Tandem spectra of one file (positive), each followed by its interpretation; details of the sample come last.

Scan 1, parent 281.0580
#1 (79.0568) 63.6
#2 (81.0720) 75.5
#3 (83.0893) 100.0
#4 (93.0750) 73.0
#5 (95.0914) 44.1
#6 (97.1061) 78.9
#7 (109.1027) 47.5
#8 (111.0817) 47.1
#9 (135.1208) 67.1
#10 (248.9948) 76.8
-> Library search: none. Formula: undetermined. By mass alone: 111.0817 C7H11O+. Retention time: 9.4 min.

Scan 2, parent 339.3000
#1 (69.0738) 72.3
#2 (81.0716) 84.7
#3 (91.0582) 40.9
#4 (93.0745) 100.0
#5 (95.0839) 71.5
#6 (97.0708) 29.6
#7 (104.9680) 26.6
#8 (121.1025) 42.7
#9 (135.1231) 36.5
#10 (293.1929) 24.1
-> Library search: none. Formula: undetermined. By mass alone: 121.1025 C9H13+. Retention time: 9.8 min.

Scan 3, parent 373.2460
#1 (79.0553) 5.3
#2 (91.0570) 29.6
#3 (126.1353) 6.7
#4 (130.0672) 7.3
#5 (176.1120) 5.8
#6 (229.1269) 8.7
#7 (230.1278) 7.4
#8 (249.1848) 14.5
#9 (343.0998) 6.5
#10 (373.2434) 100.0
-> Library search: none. Formula: undetermined. By mass alone: 79.0553 C6H7+. Retention time: 9.6 min.

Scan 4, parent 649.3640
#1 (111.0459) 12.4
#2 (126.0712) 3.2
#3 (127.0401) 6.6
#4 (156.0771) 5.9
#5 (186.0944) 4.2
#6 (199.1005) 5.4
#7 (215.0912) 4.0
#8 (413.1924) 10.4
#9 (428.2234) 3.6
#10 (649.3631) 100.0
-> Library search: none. Formula: undetermined. By mass alone: 156.0771 C6H10N3O2+, 127.0401 C6H7O3+. Retention time: 8.2 min.

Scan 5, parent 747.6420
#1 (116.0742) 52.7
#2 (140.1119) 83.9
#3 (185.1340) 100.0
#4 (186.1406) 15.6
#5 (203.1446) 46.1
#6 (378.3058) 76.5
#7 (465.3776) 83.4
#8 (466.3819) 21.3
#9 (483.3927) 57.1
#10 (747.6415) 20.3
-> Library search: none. Formula: undetermined. Retention time: 9.5 min.

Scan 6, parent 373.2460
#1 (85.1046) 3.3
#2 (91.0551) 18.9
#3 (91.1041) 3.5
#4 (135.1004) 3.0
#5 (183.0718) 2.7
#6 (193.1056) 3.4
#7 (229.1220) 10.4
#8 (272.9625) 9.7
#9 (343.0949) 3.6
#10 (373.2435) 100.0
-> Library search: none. Formula: undetermined. By mass alone: 91.0551 C7H7+. Often a marker: 91.0551 (benzyl or tropylium); isomers are possible. Retention time: 9.7 min.

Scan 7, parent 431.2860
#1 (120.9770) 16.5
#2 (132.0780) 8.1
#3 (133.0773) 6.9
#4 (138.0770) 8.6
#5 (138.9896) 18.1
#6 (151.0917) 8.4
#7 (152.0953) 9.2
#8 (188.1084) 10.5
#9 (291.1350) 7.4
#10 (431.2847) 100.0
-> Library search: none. Formula: undetermined. By mass alone: 133.0773 C8H9N2+. Retention time: 10.2 min.

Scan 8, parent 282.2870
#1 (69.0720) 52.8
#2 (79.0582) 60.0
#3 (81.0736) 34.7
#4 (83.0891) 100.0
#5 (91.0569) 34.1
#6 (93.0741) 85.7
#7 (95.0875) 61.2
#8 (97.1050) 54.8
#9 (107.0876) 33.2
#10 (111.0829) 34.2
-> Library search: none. Formula: undetermined. Retention time: 9.5 min.

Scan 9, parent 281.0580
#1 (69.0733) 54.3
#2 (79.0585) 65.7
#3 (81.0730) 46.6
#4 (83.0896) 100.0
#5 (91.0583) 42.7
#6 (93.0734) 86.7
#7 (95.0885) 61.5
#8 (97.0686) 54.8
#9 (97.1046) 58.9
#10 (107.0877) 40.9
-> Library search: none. Formula: undetermined. Retention time: 9.4 min.

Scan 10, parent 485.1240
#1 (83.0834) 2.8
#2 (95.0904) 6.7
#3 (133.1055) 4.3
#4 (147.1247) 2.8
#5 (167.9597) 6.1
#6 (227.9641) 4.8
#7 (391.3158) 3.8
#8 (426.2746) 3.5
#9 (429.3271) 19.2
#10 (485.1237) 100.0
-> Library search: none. Formula: undetermined. By mass alone: 147.1247 C5H15N4O+. Retention time: 8.7 min.

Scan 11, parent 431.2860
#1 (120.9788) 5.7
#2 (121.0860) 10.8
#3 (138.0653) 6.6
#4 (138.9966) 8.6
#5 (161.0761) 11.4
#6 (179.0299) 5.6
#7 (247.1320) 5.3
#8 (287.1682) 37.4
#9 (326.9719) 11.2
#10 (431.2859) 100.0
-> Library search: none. Formula: undetermined. Retention time: 10.2 min.

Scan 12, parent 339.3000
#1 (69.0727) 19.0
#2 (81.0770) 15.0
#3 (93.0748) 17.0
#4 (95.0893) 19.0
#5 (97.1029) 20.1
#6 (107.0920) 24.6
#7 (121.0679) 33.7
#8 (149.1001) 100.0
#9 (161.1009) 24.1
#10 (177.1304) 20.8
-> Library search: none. Formula: undetermined. Retention time: 9.5 min.

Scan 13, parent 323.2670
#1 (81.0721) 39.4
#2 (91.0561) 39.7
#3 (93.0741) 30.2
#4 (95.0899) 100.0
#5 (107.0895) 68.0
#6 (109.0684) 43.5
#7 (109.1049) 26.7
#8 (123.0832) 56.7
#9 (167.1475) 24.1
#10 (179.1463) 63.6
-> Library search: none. Formula: undetermined. Retention time: 9.9 min.

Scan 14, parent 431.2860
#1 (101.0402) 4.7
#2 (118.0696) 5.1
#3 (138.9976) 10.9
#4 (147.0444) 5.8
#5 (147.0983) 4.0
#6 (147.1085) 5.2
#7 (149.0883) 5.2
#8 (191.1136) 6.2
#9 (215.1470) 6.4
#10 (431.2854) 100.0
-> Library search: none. Formula: undetermined. Retention time: 10.1 min.

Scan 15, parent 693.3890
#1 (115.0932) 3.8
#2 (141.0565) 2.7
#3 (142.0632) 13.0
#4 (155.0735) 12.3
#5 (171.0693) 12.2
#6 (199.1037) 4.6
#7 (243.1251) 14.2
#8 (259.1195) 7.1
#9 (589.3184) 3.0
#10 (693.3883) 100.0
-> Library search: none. Formula: undetermined. Retention time: 8.2 min.

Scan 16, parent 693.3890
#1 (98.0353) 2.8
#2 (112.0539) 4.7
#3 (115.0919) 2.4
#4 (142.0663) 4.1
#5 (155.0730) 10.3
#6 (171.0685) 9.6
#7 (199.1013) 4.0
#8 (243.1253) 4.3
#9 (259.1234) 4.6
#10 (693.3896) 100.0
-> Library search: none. Formula: undetermined. By mass alone: 142.0663 C10H8N+, 98.0353 C3H4N3O+. Retention time: 8.3 min.

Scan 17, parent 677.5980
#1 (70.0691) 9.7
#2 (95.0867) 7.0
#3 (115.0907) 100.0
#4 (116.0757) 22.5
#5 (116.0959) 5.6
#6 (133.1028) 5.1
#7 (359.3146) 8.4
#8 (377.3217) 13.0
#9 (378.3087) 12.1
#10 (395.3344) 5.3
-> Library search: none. Formula: undetermined. By mass alone: 133.1028 C10H13+, 95.0867 C7H11+. Retention time: 8.9 min.

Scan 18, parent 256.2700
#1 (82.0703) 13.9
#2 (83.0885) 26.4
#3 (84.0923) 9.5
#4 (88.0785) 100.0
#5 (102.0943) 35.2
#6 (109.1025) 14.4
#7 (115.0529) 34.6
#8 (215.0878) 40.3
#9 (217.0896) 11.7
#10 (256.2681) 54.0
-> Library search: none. Formula: undetermined. Retention time: 8.9 min.

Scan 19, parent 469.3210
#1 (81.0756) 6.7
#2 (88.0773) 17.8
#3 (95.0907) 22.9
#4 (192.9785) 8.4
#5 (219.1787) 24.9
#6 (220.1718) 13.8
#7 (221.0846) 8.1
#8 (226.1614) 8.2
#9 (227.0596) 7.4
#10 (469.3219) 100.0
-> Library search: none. Formula: undetermined. Retention time: 9.8 min.

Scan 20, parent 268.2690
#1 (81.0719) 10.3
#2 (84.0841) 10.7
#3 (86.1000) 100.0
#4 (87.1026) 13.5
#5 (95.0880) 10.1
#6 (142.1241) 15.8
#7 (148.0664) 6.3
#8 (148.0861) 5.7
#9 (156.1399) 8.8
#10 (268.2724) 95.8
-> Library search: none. Formula: undetermined. Retention time: 9.2 min.

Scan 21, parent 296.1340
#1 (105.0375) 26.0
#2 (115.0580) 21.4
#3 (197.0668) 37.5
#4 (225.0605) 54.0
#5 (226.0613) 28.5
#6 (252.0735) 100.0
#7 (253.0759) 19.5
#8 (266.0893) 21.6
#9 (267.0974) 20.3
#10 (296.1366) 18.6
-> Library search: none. Formula: undetermined. Retention time: 9.0 min.

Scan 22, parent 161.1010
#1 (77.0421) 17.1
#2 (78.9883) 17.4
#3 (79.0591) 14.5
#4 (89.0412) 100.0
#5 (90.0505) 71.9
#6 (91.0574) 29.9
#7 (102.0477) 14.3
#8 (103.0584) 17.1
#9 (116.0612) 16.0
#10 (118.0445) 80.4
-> Ion formula probably C8H17OS+. Retention time: 9.4 min.
Peak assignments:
103.0584: C5H11S+ loss of C3H6O
91.0574: C4H11S+ loss of C4H6O
77.0421: C3H9S+ loss of C5H8O

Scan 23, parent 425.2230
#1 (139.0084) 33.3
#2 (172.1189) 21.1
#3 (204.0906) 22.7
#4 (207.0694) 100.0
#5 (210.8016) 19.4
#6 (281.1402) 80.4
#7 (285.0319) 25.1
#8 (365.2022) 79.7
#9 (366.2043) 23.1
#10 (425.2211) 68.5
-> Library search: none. Formula: undetermined. Mass differences fit C2H4O2 to 365.2022. Retention time: 8.0 min.

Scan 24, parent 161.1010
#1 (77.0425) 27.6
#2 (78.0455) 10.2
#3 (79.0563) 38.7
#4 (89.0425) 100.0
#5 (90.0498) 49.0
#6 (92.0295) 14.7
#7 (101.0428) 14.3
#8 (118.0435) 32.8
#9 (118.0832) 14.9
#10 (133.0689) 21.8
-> Ion formula probably C8H17OS+. Retention time: 9.3 min.
Peak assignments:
133.0689: C6H13OS+ loss of C2H4
101.0428: C5H9S+ loss of C3H8O
89.0425: C4H9S+ loss of C4H8O
77.0425: C3H9S+ loss of C5H8O

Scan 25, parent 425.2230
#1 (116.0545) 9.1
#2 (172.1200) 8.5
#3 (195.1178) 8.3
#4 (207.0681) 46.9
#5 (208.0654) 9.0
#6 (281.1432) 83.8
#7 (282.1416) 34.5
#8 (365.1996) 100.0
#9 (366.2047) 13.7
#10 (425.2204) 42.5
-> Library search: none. Formula: undetermined. Mass differences fit C2H4O2 to 365.1996. By mass alone: 172.1200 C6H14N5O+. Retention time: 8.0 min.

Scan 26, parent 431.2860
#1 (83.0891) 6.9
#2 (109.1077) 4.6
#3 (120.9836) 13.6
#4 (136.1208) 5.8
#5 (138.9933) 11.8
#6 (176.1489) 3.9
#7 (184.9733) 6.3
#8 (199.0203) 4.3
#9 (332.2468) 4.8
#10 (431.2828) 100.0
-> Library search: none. Formula: undetermined. Retention time: 10.1 min.

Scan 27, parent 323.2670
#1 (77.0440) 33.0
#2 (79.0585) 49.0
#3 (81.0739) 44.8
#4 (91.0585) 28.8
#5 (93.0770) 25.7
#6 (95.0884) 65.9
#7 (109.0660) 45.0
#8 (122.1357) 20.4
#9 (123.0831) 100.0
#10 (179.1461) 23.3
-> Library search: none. Formula: undetermined. By mass alone: 109.0660 C7H9O+. Retention time: 9.9 min.

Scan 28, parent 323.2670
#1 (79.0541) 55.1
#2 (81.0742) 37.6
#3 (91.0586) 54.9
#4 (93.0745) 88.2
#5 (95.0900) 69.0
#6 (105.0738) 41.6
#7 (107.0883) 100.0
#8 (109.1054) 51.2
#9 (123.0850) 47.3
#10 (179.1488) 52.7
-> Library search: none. Formula: undetermined. By mass alone: 79.0541 C6H7+. Retention time: 9.9 min.

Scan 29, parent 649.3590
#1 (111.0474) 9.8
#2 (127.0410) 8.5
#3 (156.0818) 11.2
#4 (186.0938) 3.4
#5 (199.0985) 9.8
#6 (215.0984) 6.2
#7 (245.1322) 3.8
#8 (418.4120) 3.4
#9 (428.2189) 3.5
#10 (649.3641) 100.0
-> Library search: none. Formula: undetermined. By mass alone: 156.0818 C11H10N+. Retention time: 8.3 min.

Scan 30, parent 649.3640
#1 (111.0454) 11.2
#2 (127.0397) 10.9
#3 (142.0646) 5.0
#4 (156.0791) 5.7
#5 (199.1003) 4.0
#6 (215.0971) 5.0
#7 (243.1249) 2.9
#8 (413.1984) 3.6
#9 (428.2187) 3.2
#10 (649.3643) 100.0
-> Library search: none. Formula: undetermined. By mass alone: 111.0454 C6H7O2+. Retention time: 8.2 min.

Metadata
Source: Burkholderia glumae
Instrument: Xevo G2 Q-Tof
Preparation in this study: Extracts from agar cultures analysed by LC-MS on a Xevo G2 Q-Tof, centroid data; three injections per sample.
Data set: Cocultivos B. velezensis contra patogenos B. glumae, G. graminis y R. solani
